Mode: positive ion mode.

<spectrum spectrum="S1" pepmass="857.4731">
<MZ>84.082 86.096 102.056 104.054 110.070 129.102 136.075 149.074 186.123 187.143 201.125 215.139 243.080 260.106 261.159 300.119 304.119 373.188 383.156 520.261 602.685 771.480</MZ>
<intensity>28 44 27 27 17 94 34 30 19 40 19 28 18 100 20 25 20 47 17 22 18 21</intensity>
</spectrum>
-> By mass alone: 129.102 C6H13N2O+, 86.096 C5H12N+. Elutes at 4.0 min.

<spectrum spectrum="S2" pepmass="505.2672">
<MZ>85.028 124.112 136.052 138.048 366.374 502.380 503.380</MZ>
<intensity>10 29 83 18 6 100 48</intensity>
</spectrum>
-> By mass alone: 124.112 C8H14N+, 85.028 C4H5O2+. Elutes at 7.9 min.

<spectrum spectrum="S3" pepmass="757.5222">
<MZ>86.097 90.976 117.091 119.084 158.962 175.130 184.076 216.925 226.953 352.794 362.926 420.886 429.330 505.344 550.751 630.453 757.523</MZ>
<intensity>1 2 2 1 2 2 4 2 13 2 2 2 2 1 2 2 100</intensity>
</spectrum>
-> By mass alone: 117.091 C6H13O2+, 86.097 C5H12N+. Elutes at 9.4 min.

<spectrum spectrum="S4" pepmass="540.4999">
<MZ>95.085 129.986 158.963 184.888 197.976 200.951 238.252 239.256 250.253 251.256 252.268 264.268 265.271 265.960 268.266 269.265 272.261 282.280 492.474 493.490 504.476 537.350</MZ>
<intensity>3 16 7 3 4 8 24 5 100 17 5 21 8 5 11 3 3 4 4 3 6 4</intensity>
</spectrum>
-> Candidate ion formulas, none certain: C33H66NO4+, score 0.69. Under C33H66NO4+: fragment formulas: 504.476 C33H62NO2+, 264.268 C18H34N+, 252.268 C17H34N+, 250.253 C17H32N+, 238.252 C16H32N+. Elutes at 10.2 min.

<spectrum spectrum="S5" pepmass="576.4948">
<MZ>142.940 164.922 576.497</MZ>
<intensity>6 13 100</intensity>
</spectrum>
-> Composition C34H67NNaO4+; not identified further. Another ion of the same compound would help confirm this. Elutes at 10.5 min.

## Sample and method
Source: Mus musculus
Acquired on: impact
Preparation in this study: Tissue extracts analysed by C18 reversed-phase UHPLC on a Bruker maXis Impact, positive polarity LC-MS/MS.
Treatment: Candida colonization
Material: vagina
Method: C18 RP-UHPLC positive maXis Impact
Accession: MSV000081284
